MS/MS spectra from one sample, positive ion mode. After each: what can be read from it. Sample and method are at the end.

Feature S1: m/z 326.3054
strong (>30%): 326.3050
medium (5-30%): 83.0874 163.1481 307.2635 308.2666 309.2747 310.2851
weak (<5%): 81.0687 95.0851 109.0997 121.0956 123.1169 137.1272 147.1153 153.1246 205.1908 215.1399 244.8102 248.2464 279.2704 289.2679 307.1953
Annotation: Main product ions: 163.1481 C12H19+, 95.0851 C7H11+. Composition C20H40NO2+; not identified further. Observed at 6.7 min.

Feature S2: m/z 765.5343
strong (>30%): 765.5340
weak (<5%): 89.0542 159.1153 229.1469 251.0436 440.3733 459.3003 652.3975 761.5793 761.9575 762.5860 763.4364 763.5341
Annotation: Tentative composition C38H78NaO13+. This ion alone may not settle the call. Observed at 6.8 min.

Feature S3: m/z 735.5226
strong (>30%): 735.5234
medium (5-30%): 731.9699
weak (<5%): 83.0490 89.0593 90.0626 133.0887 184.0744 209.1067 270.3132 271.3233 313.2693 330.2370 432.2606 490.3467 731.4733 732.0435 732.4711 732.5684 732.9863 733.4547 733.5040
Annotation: Tentative composition C37H76NaO12+. This ion alone may not settle the call. Observed at 6.8 min.

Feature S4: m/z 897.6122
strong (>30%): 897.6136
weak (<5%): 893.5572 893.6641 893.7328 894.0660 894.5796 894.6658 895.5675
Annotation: Tentative composition C44H90NaO16+. This ion alone may not settle the call. Observed at 6.8 min.

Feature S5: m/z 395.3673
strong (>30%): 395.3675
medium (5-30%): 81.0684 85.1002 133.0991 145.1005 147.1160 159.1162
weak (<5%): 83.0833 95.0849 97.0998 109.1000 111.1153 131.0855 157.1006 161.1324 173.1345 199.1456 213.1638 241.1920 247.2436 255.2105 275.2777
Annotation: Peaks explained: 159.1162 C12H15+, 147.1160 C11H15+, 145.1005 C11H13+, 85.1002 C6H13+. Tentative composition C29H47+. Likely class: Steroids and steroid derivatives. Confidence 0.88. Observed at 6.9 min.
Possible structures (probability): Ikshusterol, CCC(CCC(C)C1CCC2C3C(O)C=C4CC(O)CCC4(C)C3CCC12C)C(C)C as [M+H-2H2O]+ 19% | Stigmast-4-ene-3,6-diol, CCC(CCC(C)C1CCC2C3CC(O)C4=CC(O)CCC4(C)C3CCC12C)C(C)C as [M+H-2H2O]+ 4% | CCC(CCC(C)C1CCC2C3C=CC4=CC=CCC4(C)C3CCC12C)C(C)C as [M+H]+ 4% | not listed 73%

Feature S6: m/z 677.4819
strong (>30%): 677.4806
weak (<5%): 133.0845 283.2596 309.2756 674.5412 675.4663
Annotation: Tentative composition C34H70NaO11+. This ion alone may not settle the call. Observed at 6.9 min.

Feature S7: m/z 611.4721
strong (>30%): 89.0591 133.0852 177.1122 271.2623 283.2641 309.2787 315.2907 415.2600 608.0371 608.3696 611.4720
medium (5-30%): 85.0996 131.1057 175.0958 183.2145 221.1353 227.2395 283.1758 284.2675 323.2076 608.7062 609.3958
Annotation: Tentative composition C32H67O10+. A better scan would help confirm this. Observed at 7.0 min.

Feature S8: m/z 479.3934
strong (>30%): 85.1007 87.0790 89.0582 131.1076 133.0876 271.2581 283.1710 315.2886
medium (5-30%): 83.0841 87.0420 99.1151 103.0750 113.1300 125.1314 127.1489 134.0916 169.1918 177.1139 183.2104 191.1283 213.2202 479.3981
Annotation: Tentative composition C26H55O7+. A better scan would help confirm this. Some main peaks are unassigned, so the spectrum may be mixed. Observed at 7.0 min.

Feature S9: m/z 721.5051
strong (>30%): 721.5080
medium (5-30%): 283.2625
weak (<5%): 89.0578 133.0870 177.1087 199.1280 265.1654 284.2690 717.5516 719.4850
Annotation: Tentative composition C36H74NaO12+. This ion alone may not settle the call. Confidence 0.68. Observed at 7.0 min.

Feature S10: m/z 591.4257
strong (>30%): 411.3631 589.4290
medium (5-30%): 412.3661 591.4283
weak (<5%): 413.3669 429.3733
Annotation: Mass differences fit C6H12O6 to 411.3631. Fragment formulas: 429.3733 C29H49O2+, 411.3631 C29H47O+. Likely formula C35H58O7 ([M+H]+, ion C35H59O7+). Observed at 7.0 min.

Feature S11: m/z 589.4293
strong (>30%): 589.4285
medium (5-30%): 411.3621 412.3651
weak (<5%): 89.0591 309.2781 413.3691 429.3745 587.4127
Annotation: Tentative composition C30H62NaO9+. This ion alone may not settle the call. Observed at 7.1 min.

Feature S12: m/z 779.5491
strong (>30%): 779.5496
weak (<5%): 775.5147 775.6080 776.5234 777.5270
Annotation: Tentative composition C39H80NaO13+. This ion alone may not settle the call. Observed at 7.1 min.

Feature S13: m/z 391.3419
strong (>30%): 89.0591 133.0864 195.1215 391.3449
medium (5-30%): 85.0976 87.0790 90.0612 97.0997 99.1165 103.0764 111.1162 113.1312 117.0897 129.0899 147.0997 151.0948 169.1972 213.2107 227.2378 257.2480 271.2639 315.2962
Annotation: Low-mass fragments fit 133.0864 C6H13O3+, 111.1162 C8H15+, 99.1165 C7H15+, 89.0591 C4H9O2+. Tentative formulas, best first: C22H47O5+ 0.46. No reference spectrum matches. Observed at 7.1 min.

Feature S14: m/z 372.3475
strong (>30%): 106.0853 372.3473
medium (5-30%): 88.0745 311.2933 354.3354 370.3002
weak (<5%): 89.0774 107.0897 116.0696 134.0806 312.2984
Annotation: Tentatively N,N-bis(2-hydroxyethyl)octadecanamide, CCCCCCCCCCCCCCCCCC(=O)N(CCO)CCO or a related isomer (C22H45NO3, [M+H]+). Likely class: Fatty Acyls. A better scan would help confirm this. Confidence 0.62. Observed at 7.1 min.
Possible structures for C22H45NO3 [M+H]+ (probability): N,N-bis(2-hydroxyethyl)octadecanamide, CCCCCCCCCCCCCCCCCC(=O)N(CCO)CCO 62% | not listed 38%

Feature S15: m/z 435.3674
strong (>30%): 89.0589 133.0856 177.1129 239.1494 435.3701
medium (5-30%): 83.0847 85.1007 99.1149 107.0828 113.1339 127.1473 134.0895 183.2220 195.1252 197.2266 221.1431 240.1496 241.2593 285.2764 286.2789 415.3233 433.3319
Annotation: Low-mass fragments fit 133.0856 C6H13O3+, 127.1473 C9H19+, 89.0589 C4H9O2+, 85.1007 C6H13+, 83.0847 C6H11+. Tentative formulas, best first: C24H51O6+ 0.45. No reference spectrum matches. Observed at 7.1 min.
